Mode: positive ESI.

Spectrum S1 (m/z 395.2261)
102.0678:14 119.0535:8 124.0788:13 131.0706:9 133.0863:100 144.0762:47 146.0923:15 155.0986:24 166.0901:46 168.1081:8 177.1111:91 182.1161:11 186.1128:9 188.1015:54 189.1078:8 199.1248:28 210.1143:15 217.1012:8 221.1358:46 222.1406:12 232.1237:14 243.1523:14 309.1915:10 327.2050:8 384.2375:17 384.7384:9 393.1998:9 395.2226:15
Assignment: Fragments with one fitting formula: 144.0762 C5H10N3O2+, 133.0863 C6H13O3+, 131.0706 C6H11O3+. Possible markers: 133.0863 (polyethylene glycol unit). No confident formula. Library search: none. Eluted at 3.9 min.

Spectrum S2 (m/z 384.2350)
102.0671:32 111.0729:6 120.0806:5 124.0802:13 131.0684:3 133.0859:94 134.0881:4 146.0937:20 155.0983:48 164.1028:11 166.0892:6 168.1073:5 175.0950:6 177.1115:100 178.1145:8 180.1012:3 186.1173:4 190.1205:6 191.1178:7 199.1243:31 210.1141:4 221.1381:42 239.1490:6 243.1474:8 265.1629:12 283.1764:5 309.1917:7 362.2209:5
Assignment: Fragments with one fitting formula: 133.0859 C6H13O3+, 120.0806 C8H10N+. Possible markers: 133.0859 (polyethylene glycol unit). No confident formula. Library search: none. Eluted at 3.9 min.

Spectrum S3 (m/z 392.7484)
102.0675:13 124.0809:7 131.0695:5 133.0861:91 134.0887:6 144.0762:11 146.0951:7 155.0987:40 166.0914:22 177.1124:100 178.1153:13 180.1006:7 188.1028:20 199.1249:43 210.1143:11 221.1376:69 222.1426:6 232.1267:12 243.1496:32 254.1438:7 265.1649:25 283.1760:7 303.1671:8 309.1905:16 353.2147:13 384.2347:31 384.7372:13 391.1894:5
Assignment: Fragments with one fitting formula: 144.0762 C5H10N3O2+, 133.0861 C6H13O3+. Possible markers: 133.0861 (polyethylene glycol unit). No confident formula. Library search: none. Eluted at 3.9 min.

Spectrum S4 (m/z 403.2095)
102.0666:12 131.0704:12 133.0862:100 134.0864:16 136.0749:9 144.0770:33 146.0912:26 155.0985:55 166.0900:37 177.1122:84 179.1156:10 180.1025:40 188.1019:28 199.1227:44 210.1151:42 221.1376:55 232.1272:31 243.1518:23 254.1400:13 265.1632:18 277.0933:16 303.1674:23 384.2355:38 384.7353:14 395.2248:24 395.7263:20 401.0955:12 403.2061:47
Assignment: Fragments with one fitting formula: 146.0912 C5H12N3O2+, 133.0862 C6H13O3+, 131.0704 C6H11O3+. Possible markers: 133.0862 (polyethylene glycol unit). No confident formula. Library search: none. Eluted at 3.9 min.

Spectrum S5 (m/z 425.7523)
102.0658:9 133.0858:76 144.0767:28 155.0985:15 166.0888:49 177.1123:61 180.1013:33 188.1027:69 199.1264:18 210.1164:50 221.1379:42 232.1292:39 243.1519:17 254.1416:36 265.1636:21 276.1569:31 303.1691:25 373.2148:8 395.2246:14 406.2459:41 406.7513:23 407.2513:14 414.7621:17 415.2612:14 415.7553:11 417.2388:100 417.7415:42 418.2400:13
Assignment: Fragments with one fitting formula: 133.0858 C6H13O3+, 102.0658 C3H8N3O+. Possible markers: 133.0858 (polyethylene glycol unit). No confident formula. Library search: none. Eluted at 3.9 min.

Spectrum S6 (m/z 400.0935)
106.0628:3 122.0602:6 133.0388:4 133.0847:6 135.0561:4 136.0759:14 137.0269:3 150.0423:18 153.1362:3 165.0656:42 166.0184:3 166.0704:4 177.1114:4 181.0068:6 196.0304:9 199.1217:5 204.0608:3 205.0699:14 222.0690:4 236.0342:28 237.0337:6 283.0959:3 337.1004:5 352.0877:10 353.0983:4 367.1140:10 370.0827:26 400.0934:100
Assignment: Neutral losses: CH2O to 370.0827. Fragments with one fitting formula: 136.0759 C8H10NO+, 122.0602 C7H8NO+. Possible markers: 136.0759 (tyrosine immonium). Candidate ion formulas, none certain: C17H17F3N3O3S+ 0.43. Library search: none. Eluted at 3.9 min.

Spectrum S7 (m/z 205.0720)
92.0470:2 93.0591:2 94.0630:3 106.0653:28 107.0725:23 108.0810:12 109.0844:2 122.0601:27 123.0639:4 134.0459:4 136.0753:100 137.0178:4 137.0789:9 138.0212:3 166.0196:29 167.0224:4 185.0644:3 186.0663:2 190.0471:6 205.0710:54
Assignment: Fragments with one fitting formula: 122.0601 C7H8NO+, 108.0810 C7H10N+, 106.0653 C7H8N+. No confident formula. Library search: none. Eluted at 3.9 min.

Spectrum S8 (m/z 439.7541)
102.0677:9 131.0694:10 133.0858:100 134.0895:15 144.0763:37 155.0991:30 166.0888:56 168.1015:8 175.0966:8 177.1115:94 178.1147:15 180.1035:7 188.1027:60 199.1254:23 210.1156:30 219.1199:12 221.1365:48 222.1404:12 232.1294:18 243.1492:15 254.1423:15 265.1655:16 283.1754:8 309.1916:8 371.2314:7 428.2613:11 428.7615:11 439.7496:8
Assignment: Fragments with one fitting formula: 144.0763 C5H10N3O2+, 133.0858 C6H13O3+. Possible markers: 133.0858 (polyethylene glycol unit). No confident formula. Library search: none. Eluted at 4.0 min.

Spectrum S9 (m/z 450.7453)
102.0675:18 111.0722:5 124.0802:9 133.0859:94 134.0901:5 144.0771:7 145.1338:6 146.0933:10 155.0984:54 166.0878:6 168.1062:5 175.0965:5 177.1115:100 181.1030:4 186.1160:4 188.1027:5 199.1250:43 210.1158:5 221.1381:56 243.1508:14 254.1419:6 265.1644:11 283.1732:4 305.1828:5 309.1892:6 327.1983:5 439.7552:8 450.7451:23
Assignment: Fragments with one fitting formula: 145.1338 C7H17N2O+, 133.0859 C6H13O3+. Possible markers: 133.0859 (polyethylene glycol unit). No confident formula. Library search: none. Eluted at 4.0 min.

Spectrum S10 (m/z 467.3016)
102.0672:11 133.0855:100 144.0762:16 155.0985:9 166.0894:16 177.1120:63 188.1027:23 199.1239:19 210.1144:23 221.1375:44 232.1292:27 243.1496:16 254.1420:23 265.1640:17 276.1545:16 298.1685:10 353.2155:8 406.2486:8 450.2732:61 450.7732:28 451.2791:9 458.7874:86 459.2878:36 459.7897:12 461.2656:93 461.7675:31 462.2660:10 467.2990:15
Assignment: Neutral losses: NH3 to 450.2732. Fragments with one fitting formula: 144.0762 C5H10N3O2+. No confident formula. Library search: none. Eluted at 4.0 min.

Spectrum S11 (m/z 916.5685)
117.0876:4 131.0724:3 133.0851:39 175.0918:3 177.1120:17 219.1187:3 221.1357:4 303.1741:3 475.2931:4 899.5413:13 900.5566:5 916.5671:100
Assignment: Ion C40H86NO21+, likely [M+NH4]+ of C40H82O21; structure open. Eluted at 4.0 min.
Annotated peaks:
133.0851: C6H13O3+
177.1120: C8H17O4+
303.1741: C22H23O+
475.2931: C27H41NO6+•
899.5413: C40H83O21+ loss of NH3
916.5671: C40H86NO21+ (precursor)
Structure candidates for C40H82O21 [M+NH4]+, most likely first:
OCCOCCOCCOCCOCCOCCOCCOCCOCCOCCOCCOCCOCCOCCOCCOCCOCCOCCOCCOCCO (0.46)
none of these (0.54)

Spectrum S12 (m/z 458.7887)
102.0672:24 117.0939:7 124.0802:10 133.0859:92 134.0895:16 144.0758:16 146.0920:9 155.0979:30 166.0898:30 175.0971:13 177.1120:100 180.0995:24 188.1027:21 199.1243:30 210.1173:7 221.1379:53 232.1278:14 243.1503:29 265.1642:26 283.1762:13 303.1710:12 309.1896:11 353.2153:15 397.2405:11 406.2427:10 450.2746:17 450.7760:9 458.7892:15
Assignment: Fragments with one fitting formula: 146.0920 C5H12N3O2+, 144.0758 C5H10N3O2+, 133.0859 C6H13O3+. Possible markers: 133.0859 (polyethylene glycol unit). No confident formula. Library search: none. Eluted at 4.0 min.

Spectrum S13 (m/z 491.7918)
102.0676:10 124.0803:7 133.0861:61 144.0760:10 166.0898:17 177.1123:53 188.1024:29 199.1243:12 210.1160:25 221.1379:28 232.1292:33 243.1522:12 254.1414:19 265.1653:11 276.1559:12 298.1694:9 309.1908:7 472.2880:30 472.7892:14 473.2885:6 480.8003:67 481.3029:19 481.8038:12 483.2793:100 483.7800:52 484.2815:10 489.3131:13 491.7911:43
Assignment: Fragments with one fitting formula: 144.0760 C5H10N3O2+, 133.0861 C6H13O3+. Possible markers: 133.0861 (polyethylene glycol unit). No confident formula. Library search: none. Eluted at 4.0 min.

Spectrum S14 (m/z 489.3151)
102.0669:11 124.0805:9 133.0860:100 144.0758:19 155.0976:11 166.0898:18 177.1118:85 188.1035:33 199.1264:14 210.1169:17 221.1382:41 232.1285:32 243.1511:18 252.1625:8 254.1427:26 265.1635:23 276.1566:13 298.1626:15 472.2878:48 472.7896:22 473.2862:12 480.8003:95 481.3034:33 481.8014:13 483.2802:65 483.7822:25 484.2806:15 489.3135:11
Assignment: Neutral losses: NH3 to 472.2878. Fragments with one fitting formula: 144.0758 C5H10N3O2+, 133.0860 C6H13O3+. Possible markers: 133.0860 (polyethylene glycol unit). No confident formula. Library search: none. Eluted at 4.0 min.

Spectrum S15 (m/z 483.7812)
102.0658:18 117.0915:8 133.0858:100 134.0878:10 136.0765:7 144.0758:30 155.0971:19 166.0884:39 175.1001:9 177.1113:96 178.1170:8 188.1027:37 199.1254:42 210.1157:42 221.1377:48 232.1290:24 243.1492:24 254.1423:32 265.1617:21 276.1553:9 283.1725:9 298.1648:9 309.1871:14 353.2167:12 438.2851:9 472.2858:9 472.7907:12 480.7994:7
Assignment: Fragments with one fitting formula: 144.0758 C5H10N3O2+, 133.0858 C6H13O3+, 117.0915 C6H13O2+, 102.0658 C3H8N3O+. Possible markers: 133.0858 (polyethylene glycol unit). No confident formula. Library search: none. Eluted at 4.0 min.

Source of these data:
Species: Homo sapiens
Acquired on: maXis
Study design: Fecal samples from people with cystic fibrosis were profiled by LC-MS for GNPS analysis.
Material: feces
Clinical group: cystic fibrosis
Project: CF Fecal study
Accession: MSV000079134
